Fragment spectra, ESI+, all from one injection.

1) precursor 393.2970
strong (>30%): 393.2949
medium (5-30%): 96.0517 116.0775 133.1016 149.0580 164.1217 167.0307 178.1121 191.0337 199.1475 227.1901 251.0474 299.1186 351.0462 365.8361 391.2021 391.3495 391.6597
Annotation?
Fragments with one fitting formula: 133.1016 C10H13+. No formula scored well. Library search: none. Elutes at 369 s.

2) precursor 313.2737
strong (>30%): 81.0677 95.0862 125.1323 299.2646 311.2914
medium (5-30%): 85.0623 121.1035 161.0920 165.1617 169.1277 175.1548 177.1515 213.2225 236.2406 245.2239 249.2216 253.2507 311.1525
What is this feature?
C19H37O3+; most likely C19H36O3 as [M+H]+. No structure assigned. Elutes at 370 s.

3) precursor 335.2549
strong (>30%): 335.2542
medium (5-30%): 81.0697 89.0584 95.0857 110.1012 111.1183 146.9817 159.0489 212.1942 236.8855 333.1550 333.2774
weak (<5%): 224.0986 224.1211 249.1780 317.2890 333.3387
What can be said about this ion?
Best ion formula, uncertain: C19H36NaO3+. Another ion of the same compound would help confirm this. Elutes at 371 s.

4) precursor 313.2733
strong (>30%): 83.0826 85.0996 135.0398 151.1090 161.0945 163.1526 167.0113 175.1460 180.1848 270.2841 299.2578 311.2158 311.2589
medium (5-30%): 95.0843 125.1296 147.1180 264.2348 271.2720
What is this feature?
Best ion formula, uncertain: C19H37O3+. Elutes at 371 s.

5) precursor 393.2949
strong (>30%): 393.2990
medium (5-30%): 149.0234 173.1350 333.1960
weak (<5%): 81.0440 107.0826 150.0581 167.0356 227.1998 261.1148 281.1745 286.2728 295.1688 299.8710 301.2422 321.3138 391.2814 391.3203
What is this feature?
Best ion formula, uncertain: C22H42NaO4+. Another ion of the same compound would help confirm this. Elutes at 372 s.

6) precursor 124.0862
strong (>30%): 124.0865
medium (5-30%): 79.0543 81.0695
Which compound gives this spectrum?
Best ion formula, uncertain: C6H10N3+. A better scan would help confirm this. Elutes at 373 s.

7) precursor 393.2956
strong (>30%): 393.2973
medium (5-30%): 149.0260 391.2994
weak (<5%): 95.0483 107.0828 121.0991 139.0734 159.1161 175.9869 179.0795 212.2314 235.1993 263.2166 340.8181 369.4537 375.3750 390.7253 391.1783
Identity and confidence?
Best ion formula, uncertain: C22H42NaO4+. Another ion of the same compound would help confirm this. Elutes at 373 s.

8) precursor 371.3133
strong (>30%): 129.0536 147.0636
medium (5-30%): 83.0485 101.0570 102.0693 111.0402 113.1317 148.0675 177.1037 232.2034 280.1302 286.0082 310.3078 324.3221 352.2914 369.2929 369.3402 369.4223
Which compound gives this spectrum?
The ion is C22H43O4+. A better scan would help confirm this. Some main peaks are unassigned, so the spectrum may be mixed. Elutes at 374 s.

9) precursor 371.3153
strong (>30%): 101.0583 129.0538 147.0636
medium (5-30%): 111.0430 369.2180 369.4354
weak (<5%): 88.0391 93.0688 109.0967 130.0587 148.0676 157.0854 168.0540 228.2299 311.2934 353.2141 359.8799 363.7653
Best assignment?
Likely Di(2-ethylhexyl) adipate, CCCCC(CC)COC(=O)CCCCC(=O)OCC(CC)CCCC (C22H42O4, [M+H]+). Class: Fatty Acyls. A better scan would help confirm this. Elutes at 375 s.
Annotated peaks: 111.0430 = C6H7O2+; 129.0538 = C6H9O3+; 311.2934 = C20H39O2+ (C2H4O2 lost)
Structure candidates for C22H42O4 [M+H]+, most likely first: Di(2-ethylhexyl) adipate, CCCCC(CC)COC(=O)CCCCC(=O)OCC(CC)CCCC 81%; not listed 19%

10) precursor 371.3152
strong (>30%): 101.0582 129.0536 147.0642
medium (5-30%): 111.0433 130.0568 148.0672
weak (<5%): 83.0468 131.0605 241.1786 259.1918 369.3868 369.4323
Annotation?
Likely Di(2-ethylhexyl) adipate, CCCCC(CC)COC(=O)CCCCC(=O)OCC(CC)CCCC (C22H42O4, [M+H]+). Elutes at 375 s.
Annotated peaks: 111.0433 = C6H7O2+; 129.0536 = C6H9O3+; 147.0642 = C6H11O4+; 241.1786 = C14H25O3+
Structure candidates for C22H42O4 [M+H]+, most likely first: Di(2-ethylhexyl) adipate, CCCCC(CC)COC(=O)CCCCC(=O)OCC(CC)CCCC 84%; not listed 16%

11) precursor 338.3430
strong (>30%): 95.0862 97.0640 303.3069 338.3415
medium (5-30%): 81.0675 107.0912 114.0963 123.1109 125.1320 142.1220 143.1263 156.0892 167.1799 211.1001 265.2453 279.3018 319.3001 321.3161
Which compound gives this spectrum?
Best ion formula, uncertain: C22H44NO+. Elutes at 383 s.

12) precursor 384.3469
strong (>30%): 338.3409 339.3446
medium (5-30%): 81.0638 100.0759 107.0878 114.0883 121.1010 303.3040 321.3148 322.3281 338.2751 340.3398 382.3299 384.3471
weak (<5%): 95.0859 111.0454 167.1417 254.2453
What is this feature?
C23H46NO3+; most likely C23H45NO3 as [M+H]+. No structure assigned. Elutes at 384 s.
Annotated peaks: 95.0859 = C7H11+; 100.0759 = C5H10NO+; 121.1010 = C9H13+; 303.3040 = C22H39+ (CH7NO3 lost); 321.3148 = C22H41O+ (CH5NO2 lost); 338.3409 = C22H44NO+ (CH2O2 lost); 384.3471 = C23H46NO3+ (precursor)

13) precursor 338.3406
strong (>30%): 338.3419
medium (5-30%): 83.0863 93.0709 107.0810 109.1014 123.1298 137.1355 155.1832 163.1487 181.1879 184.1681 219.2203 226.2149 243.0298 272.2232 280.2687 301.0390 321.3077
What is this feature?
The ion is C22H44NO+. A better scan would help confirm this. Elutes at 384 s.

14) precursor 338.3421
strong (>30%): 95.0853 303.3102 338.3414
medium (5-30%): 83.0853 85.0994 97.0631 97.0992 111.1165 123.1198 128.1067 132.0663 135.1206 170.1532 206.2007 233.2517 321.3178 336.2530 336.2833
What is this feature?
C22H44NO+; most likely C22H43NO as [M+H]+. No structure assigned. Elutes at 385 s.

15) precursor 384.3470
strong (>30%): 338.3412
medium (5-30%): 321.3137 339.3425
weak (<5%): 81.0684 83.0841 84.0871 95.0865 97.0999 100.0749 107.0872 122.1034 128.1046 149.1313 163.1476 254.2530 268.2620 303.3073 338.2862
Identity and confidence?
C23H46NO3+; most likely C23H45NO3 as [M+H]+. No structure assigned. Elutes at 386 s.
Annotated peaks: 100.0749 = C5H10NO+; 149.1313 = C11H17+; 321.3137 = C22H41O+ (CH5NO2 lost); 338.3412 = C22H44NO+ (CH2O2 lost)

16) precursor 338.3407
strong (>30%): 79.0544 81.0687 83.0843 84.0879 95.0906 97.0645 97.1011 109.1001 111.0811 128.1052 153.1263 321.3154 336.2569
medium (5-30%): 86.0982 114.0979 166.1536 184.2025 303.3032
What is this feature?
Precursor loses H2O + NH3 to 303.3032. Fragments with one fitting formula: 111.0811 C7H11O+, 97.1011 C7H13+, 79.0544 C6H7+. No formula scored well. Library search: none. Elutes at 386 s.

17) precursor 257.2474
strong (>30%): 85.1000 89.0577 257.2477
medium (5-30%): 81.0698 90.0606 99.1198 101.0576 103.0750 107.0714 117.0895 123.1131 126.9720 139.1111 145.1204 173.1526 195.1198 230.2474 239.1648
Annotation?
The ion is C16H33O2+. Elutes at 389 s.

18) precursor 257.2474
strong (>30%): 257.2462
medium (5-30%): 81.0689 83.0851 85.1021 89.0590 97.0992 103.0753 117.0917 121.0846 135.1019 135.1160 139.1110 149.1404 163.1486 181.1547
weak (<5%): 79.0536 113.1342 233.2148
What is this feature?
The ion is C16H33O2+. Elutes at 390 s.

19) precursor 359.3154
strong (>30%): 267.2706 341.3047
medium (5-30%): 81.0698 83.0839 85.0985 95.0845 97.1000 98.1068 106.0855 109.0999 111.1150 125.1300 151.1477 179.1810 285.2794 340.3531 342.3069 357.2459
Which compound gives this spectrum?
Tentatively the lipid MG 18:0 (C21H42O4, [M+H]+). A better scan would help confirm this. Elutes at 391 s.
Annotated peaks: 81.0698 = C6H9+; 95.0845 = C7H11+; 97.1000 = C7H13+; 151.1477 = C11H19+; 285.2794 = C18H37O2+ (C3H6O2 lost); 341.3047 = C21H41O3+ (H2O lost)

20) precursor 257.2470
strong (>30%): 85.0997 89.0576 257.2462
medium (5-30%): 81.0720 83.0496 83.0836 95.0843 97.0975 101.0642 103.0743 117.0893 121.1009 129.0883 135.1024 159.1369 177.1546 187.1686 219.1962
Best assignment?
The ion is C16H33O2+. A better scan would help confirm this. Elutes at 392 s.

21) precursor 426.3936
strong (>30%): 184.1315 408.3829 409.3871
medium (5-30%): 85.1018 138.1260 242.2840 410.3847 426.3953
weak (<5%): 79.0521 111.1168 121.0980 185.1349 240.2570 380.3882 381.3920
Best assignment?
Best ion formula, uncertain: C26H52NO3+. A better scan would help confirm this. Elutes at 397 s.
Annotated peaks: 85.1018 = C6H13+; 242.2840 = C16H36N+; 380.3882 = C25H50NO+ (CH2O2 lost); 408.3829 = C26H50NO2+ (H2O lost); 426.3953 = C26H52NO3+ (precursor)

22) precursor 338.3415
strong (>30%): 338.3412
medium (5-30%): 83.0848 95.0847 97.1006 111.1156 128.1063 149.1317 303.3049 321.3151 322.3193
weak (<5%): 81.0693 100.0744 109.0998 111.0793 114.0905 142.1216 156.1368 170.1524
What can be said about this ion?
Tentatively the lipid FA 22:1 amide (C22H43NO, [M+H]+). Elutes at 398 s.
Annotated peaks: 81.0693 = C6H9+; 83.0848 = C6H11+; 95.0847 = C7H11+; 97.1006 = C7H13+; 111.0793 = C7H11O+; 111.1156 = C8H15+; 114.0905 = C6H12NO+; 128.1063 = C7H14NO+; 142.1216 = C8H16NO+; 149.1317 = C11H17+; 303.3049 = C22H39+ (H2O + NH3 lost); 321.3151 = C22H41O+ (NH3 lost); 338.3412 = C22H44NO+ (precursor)

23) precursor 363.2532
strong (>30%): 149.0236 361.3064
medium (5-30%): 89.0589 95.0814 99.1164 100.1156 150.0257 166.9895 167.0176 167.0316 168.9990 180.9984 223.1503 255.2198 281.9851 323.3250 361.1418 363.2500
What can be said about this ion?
The ion is C22H35O4+. Elutes at 400 s.

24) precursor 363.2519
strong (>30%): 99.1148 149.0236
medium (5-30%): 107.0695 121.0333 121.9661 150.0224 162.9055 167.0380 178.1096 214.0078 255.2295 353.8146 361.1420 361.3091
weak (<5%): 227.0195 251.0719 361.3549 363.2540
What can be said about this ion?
C22H35O4+; most likely C22H34O4 as [M+H]+. No structure assigned. Class: Benzene and substituted derivatives. A better scan would help confirm this. Elutes at 402 s.
Annotated peaks: 107.0695 = C4H11O3+; 149.0236 = C8H5O3+; 363.2540 = C22H35O4+ (precursor)
Structure candidates for C22H34O4 [M+H]+, most likely first: Diheptyl phthalate, CCCCCCCOC(=O)c1ccccc1C(=O)OCCCCCCC 9%; Diisoheptyl phthalate, CC(C)CCCCOC(=O)c1ccccc1C(=O)OCCCCC(C)C 8%; not listed 83%

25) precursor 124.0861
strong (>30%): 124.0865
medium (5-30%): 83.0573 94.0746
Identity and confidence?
The ion is C6H10N3+. A better scan would help confirm this. Elutes at 404 s.

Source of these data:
MS platform: maXis
Run details: run type: blank
Data set: AMG 500 09202016
Keywords: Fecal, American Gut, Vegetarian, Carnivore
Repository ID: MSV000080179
